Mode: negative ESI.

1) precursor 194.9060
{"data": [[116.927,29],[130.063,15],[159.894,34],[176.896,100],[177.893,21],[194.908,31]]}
Likely inorganic or metal-containing ion. Observed at 8 s.

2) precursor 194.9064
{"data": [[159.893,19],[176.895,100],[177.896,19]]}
Likely inorganic or metal-containing ion. Observed at 10 s.

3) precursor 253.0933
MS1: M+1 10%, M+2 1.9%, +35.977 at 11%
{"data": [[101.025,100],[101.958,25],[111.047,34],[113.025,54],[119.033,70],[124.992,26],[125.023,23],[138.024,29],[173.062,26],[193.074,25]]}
Composition C9H17O8-; not identified further. A better scan would help confirm this. Much of the strong signal is not assigned to this ion. Observed at 25 s.

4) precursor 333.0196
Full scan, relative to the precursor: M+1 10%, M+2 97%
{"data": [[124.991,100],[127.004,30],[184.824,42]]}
Best ion formula, uncertain: C9H18BrO8-. A better scan would help confirm this. Much of the strong signal is not assigned to this ion. Observed at 26 s.

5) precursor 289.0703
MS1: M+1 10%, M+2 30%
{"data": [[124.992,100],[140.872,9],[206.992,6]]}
Composition C9H18ClO8-; not identified further. Another ion of the same compound would help confirm this. Much of the strong signal is not assigned to this ion. Observed at 26 s.

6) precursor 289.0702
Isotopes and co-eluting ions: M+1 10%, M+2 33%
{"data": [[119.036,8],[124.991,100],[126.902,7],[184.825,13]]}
Composition C9H18ClO8-; not identified further. Another ion of the same compound would help confirm this. Much of the strong signal is not assigned to this ion. Observed at 27 s.

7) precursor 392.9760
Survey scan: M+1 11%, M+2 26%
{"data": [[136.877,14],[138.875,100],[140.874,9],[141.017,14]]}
Likely inorganic or metal-containing ion. Observed at 28 s.

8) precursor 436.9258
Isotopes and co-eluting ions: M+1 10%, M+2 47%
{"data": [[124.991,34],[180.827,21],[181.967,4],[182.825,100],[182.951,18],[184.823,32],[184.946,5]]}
Likely inorganic or metal-containing ion. Observed at 28 s.

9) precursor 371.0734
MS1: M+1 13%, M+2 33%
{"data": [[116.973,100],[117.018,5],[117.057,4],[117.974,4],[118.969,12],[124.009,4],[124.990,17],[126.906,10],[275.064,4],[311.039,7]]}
Likely inorganic or metal-containing ion. Observed at 29 s.

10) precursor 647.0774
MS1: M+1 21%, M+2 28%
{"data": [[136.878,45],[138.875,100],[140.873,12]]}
Likely inorganic or metal-containing ion. Observed at 30 s.

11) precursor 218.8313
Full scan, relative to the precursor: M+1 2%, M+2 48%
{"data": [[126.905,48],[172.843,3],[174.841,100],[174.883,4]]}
Likely inorganic or metal-containing ion. Observed at 31 s.

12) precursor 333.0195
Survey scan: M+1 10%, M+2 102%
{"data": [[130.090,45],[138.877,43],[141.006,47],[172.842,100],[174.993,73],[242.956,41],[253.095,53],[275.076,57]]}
Best ion formula, uncertain: C9H18BrO8-. A better scan would help confirm this. Much of the strong signal is not assigned to this ion. Observed at 31 s.

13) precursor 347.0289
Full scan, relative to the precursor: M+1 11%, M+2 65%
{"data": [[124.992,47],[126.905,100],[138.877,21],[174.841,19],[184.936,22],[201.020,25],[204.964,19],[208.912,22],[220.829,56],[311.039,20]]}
Likely inorganic or metal-containing ion. A better scan would help confirm this. Observed at 31 s.

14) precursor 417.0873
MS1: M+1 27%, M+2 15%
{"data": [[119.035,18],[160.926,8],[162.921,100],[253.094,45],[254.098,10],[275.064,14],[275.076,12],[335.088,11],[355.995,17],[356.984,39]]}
Likely inorganic or metal-containing ion. A better scan would help confirm this. Observed at 33 s.

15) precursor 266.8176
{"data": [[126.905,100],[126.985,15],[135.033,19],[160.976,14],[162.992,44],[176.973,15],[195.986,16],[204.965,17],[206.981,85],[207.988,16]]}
Likely inorganic or metal-containing ion. A better scan would help confirm this. Observed at 33 s.

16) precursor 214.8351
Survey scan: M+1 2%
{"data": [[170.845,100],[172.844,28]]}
[M-H]- of C2H2Br2O2, probably Dibromoacetic acid, O=C(O)C(Br)Br. Class: Carboxylic acids and derivatives. Observed at 33 s.
Peak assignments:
- m/z 170.845 CHBr2-
Ranked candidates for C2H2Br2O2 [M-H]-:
- Dibromoacetic acid, O=C(O)C(Br)Br 81%
- not listed 19%

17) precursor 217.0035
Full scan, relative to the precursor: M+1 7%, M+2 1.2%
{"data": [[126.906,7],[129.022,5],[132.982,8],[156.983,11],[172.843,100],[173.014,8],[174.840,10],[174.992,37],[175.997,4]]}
Likely inorganic or metal-containing ion. A better scan would help confirm this. Observed at 35 s.

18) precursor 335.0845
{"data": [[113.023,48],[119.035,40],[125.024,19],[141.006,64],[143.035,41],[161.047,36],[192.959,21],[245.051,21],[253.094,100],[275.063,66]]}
Neutral losses: C2H4O2 to 275.063. Candidate ion formulas, none certain: C10H15N4O9- (87% of fragment height). If right, neutral C10H16N4O9, [M-H]-. Under C10H15N4O9-: assigned ions: 275.063 C8H11N4O7-, 161.047 C7H5N4O-, 143.035 C6H7O4-, 119.035 C4H7O4-. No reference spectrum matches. The spectrum may be mixed. Observed at 35 s.

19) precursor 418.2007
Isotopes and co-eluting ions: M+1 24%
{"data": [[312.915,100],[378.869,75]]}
Best ion formula, uncertain: C22H24N7O2-. A better scan would help confirm this. Much of the strong signal is not assigned to this ion. Observed at 311 s.

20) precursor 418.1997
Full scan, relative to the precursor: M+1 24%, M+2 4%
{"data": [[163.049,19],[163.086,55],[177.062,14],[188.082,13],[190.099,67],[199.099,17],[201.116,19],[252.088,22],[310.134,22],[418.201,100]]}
Ion C22H24N7O2-, likely [M-H]- of C22H25N7O2; structure open. Observed at 324 s.
Peak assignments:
- m/z 163.049 C6H5N5O-•
- m/z 163.086 C7H9N5-•
- m/z 188.082 C8H8N6-•
- m/z 190.099 C10H12N3O-
- m/z 199.099 C11H11N4-
- m/z 201.116 C13H15NO-•
- m/z 418.201 C22H24N7O2- precursor

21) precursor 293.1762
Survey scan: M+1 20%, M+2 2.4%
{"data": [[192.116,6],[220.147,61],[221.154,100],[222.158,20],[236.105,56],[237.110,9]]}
[M-H]- of C17H26O4; a weak lead is CC(C)(C)C1=CC(O)(CCC(=O)O)C=C(C(C)(C)C)C1=O or something close to it. Observed at 328 s.
Peak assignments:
- m/z 220.147 C14H20O2-•
- m/z 221.154 C14H21O2-
- m/z 236.105 C13H16O4-•
Ranked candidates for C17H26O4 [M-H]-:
- CC(C)(C)C1=CC(O)(CCC(=O)O)C=C(C(C)(C)C)C1=O 44%
- 2-(3,5-ditert-butyl-4-hydroxyphenoxy)propanoic acid, CC(Oc1cc(C(C)(C)C)c(O)c(C(C)(C)C)c1)C(=O)O 10%
- not listed 46%

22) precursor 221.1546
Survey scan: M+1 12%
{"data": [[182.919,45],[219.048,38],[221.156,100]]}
Composition C14H21O2-; not identified further. A better scan would help confirm this. Observed at 328 s.

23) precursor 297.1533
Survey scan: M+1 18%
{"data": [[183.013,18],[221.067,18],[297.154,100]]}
Ion C16H25O3S-, likely [M-H]- of C16H26O3S; structure open. A better scan would help confirm this. Observed at 399 s.
Peak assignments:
- m/z 183.013 C8H7O3S-
- m/z 297.154 C16H25O3S- precursor
Ranked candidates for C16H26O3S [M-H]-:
- 4-decan-3-ylbenzenesulfonic acid, CCCCCCCC(CC)c1ccc(S(=O)(=O)O)cc1 17%
- 4-decan-2-ylbenzenesulfonic acid, CCCCCCCCC(C)c1ccc(S(=O)(=O)O)cc1 6%
- 4-decylbenzenesulfonic acid, CCCCCCCCCCc1ccc(S(=O)(=O)O)cc1 4%
- 4-decan-5-ylbenzenesulfonic acid, CCCCCC(CCCC)c1ccc(S(=O)(=O)O)cc1 4%
- C10-LAS, CCCCCCC(CCC)c1ccc(S(=O)(=O)O)cc1 3%
- not listed 66%

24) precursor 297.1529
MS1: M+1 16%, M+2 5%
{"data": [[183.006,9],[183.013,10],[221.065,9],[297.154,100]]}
Composition C16H25O3S-; not identified further. A better scan would help confirm this. Observed at 400 s.

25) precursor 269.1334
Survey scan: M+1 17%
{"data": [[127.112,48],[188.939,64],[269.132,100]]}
Likely multiply charged ion. Another ion of the same compound would help confirm this. Observed at 408 s.

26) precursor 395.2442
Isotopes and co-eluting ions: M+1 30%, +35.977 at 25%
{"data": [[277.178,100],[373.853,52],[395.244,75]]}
Composition C22H35O6-; not identified further. A better scan would help confirm this. Much of the strong signal is not assigned to this ion. Observed at 409 s.

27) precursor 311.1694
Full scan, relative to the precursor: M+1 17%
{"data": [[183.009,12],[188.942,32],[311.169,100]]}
Composition C17H27O3S-; not identified further. A better scan would help confirm this. Observed at 410 s.

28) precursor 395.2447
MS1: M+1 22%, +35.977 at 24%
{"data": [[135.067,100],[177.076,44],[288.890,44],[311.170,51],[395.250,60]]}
Composition C22H35O6-; not identified further. Observed at 410 s.

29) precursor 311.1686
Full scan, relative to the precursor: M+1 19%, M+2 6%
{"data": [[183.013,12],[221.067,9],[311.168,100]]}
[M-H]- of C17H28O3S; a weak lead is 4-undecylbenzenesulfonic acid, CCCCCCCCCCCc1ccc(S(=O)(=O)O)cc1 or something close to it. Class: Benzene and substituted derivatives. A better scan would help confirm this. Observed at 411 s.
Peak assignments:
- m/z 183.013 C8H7O3S-
- m/z 311.168 C17H27O3S- precursor
Ranked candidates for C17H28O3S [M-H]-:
- 4-undecylbenzenesulfonic acid, CCCCCCCCCCCc1ccc(S(=O)(=O)O)cc1 50%
- 4-undecan-3-ylbenzenesulfonic acid, CCCCCCCCC(CC)c1ccc(S(=O)(=O)O)cc1 6%
- not listed 44%

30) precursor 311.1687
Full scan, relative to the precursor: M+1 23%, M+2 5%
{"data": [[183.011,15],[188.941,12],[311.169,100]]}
Composition C17H27O3S-; not identified further. A better scan would help confirm this. Observed at 412 s.

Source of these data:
Sample origin: Asparagopsis taxiformis
MS platform: Bruker timsTOF
Material: gametophyte thalli
Sampling year: 2022
Time: Spring
Run details: site: Shikmona; temp: 18
Title: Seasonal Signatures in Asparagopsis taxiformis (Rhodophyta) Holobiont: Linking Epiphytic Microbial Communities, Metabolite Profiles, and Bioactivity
